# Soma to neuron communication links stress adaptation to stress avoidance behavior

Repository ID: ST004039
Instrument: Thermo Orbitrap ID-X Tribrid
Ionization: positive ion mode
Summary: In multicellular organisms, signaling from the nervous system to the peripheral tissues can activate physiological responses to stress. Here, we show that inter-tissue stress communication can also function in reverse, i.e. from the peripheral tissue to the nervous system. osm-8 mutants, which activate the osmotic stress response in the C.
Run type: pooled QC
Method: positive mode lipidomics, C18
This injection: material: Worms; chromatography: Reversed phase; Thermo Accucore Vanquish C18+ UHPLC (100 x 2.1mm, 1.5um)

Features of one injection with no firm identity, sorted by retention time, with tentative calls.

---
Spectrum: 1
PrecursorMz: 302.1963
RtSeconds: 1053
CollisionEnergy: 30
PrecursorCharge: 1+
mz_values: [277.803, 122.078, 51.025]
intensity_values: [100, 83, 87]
Ion formula probably C15H28NO5+. This scan alone may not settle the call. Some main peaks are unassigned, so the spectrum may be mixed.

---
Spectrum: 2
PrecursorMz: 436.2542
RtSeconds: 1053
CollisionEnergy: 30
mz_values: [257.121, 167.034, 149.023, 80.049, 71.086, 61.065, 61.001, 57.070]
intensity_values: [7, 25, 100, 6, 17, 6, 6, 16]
Small ions: 71.086 C5H11+, 61.065 C3H9O+, 57.070 C4H9+. The spectrum may be mixed.

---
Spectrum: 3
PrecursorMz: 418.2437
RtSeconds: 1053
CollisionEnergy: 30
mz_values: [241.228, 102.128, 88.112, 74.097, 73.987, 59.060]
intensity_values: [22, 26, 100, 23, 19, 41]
Small ions: 102.128 C6H16N+, 88.112 C5H14N+, 74.097 C4H12N+, 59.060 C2H7N2+. The spectrum may be mixed.

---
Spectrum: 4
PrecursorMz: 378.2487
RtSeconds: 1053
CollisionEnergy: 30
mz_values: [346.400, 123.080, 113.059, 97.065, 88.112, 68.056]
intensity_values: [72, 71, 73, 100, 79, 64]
label: [null, "C8H11O+", "C6H9O2+", "C6H9O+", "C5H14N+", null]
The ion is C18H36NO7+. This scan alone may not settle the call. The spectrum may be mixed.

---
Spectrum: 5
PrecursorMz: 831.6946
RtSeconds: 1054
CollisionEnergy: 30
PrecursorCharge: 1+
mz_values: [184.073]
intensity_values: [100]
label: ["C5H15NO4P+"]
C47H96N2O7P+; most likely C47H95N2O7P as [M+H]+. No structure assigned.

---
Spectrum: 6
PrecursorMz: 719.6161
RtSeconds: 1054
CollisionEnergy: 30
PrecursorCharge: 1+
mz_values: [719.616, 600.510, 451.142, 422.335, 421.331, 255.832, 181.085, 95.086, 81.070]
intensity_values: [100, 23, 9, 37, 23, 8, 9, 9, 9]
Small ions: 95.086 C7H11+, 81.070 C6H9+.

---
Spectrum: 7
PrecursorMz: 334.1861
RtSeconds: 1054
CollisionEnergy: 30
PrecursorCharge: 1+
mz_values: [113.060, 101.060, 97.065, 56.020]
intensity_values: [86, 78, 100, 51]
label: ["C6H9O2+", "C5H9O2+", "C6H9O+", null]
Ion formula probably C15H28NO7+. This scan alone may not settle the call.

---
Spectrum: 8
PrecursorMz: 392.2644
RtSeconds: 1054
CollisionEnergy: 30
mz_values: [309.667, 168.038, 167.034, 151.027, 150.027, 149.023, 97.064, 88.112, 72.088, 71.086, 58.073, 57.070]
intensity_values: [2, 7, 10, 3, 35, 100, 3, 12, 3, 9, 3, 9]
label: [null, null, "C8H7O4+", null, null, "C8H5O3+", null, "C5H14N+", null, "C5H11+", null, "C4H9+"]
Ion formula probably C19H38NO7+. This ion alone may not settle the call. The spectrum may be mixed.

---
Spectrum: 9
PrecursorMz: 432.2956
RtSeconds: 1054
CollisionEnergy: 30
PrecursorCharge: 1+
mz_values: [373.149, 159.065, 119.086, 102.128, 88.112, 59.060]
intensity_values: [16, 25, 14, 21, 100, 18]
label: [null, "C7H11O4+", "C9H11+", "C6H16N+", "C5H14N+", null]
Ion formula probably C22H42NO7+. The spectrum may be mixed.
Chance of each structure for C22H38O7 [M+NH4]+: Ascorbyl palmitate, CCCCCCCCCCCCCCCC(=O)OCC(O)C1OC(=O)C(O)=C1O 0.14 | something else 0.86

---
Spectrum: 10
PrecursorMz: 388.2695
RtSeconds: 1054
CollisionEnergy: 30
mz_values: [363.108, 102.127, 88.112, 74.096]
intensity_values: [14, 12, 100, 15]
label: [null, "C6H16N+", "C5H14N+", "C4H12N+"]
Ion formula probably C20H38NO6+. This ion alone may not settle the call. The spectrum may be mixed.

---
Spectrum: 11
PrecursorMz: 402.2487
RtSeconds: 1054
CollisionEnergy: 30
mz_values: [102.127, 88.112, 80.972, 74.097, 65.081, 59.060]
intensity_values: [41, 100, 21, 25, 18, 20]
Small ions: 102.127 C6H16N+, 88.112 C5H14N+, 74.097 C4H12N+, 59.060 C2H7N2+. The spectrum may be mixed.

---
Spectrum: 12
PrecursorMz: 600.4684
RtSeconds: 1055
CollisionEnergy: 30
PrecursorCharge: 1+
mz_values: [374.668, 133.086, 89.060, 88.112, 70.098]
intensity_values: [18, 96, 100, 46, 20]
label: [null, "C6H13O3+", "C4H9O2+", null, null]
Ion formula probably C30H66NO10+.

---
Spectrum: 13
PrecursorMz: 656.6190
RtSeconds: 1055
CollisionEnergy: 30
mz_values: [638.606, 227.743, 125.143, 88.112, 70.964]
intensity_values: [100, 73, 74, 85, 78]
Ion formula probably C40H82NO5+. Some main peaks are unassigned, so the spectrum may be mixed.

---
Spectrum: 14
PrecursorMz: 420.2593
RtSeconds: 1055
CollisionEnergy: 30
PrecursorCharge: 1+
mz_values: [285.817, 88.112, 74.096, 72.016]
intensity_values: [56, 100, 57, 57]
label: [null, "C5H14N+", "C4H12N+", null]
Ion formula probably C20H38NO8+. This scan alone may not settle the call.

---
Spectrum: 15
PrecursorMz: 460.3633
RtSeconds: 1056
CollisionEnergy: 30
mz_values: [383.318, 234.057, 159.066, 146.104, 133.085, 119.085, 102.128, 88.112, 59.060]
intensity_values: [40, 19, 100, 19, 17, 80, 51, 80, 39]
label: [null, null, "C7H11O4+", null, null, "C9H11+", null, null, null]
The ion is C25H50NO6+. This scan alone may not settle the call. The spectrum may be mixed.

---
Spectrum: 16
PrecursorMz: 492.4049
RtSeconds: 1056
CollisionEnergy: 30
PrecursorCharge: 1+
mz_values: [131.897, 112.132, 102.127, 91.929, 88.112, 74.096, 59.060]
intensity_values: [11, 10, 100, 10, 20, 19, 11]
Ion formula probably C30H54NO4+. The spectrum may be mixed.

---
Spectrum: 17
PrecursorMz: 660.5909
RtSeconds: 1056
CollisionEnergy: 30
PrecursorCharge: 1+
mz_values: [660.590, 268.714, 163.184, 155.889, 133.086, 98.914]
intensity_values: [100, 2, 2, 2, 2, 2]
The ion is C40H79NNaO4+. This ion alone may not settle the call.

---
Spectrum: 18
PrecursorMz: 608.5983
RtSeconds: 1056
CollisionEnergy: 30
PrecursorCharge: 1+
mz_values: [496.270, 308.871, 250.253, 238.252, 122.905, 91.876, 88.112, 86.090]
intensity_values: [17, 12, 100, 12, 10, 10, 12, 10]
label: [null, null, "C17H32N+", "C16H32N+", null, null, "C5H14N+", null]
Tentatively the lipid Cer 39:1;O2 (C39H77NO3, [M+H]+). This scan alone may not settle the call.

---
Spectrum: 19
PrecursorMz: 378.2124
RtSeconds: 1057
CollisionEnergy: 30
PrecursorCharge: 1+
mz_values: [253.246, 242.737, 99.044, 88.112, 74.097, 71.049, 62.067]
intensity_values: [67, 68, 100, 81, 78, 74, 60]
label: [null, null, "C5H7O2+", null, null, "C4H7O+", null]
The ion is C17H32NO8+. This scan alone may not settle the call.

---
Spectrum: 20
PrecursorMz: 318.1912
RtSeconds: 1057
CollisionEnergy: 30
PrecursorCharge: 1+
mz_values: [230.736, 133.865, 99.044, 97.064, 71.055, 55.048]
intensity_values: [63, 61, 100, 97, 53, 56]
Ion formula probably C15H28NO6+. This scan alone may not settle the call. Some main peaks are unassigned, so the spectrum may be mixed.

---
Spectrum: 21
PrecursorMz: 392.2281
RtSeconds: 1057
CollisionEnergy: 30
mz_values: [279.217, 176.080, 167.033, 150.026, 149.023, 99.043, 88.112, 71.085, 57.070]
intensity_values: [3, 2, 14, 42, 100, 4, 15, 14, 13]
label: [null, null, "C8H7O4+", null, "C8H5O3+", null, null, "C5H11+", "C4H9+"]
Ion formula probably C18H34NO8+. The call may need more than this one scan. The spectrum may be mixed.

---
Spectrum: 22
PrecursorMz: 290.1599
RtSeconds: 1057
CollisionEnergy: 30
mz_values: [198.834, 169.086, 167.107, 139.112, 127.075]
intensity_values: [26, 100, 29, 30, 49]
label: [null, "C9H13O3+", "C10H15O2+", "C9H15O+", "C7H11O2+"]
Ion formula probably C13H24NO6+.
Chance of each structure for C13H23NO6 [M+H]+: diethyl 2-[(2S)-4-methyl-1-nitropentan-2-yl]propanedioate, CCOC(=O)C(C(=O)OCC)C(CC(C)C)C[N+](=O)[O-] 0.18 | something else 0.82

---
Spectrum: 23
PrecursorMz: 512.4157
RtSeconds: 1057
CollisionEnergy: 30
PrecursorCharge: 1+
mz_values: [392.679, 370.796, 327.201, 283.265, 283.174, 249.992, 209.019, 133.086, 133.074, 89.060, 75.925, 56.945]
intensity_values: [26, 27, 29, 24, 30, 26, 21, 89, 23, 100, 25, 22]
label: [null, null, "C14H31O8+", null, "C12H27O7+", null, null, "C6H13O3+", null, "C4H9O2+", null, null]
Ion formula probably C26H58NO8+.
Chance of each structure for C26H54O8 [M+NH4]+: Dodecylheptaglycol, CCCCCCCCCCCCOCCOCCOCCOCCOCCOCCOCCO 0.38 | something else 0.62

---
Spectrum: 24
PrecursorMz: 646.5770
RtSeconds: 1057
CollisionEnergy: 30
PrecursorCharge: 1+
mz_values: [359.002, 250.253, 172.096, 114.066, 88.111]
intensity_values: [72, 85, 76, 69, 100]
label: [null, "C17H32N+", "C8H14NO3+", null, null]
Ion formula probably C41H76NO4+. This scan alone may not settle the call.

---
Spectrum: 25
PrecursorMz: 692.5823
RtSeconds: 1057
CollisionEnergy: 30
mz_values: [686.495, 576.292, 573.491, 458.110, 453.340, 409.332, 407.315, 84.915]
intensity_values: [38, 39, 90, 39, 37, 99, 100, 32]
Ion formula probably C42H78NO6+. This scan alone may not settle the call.
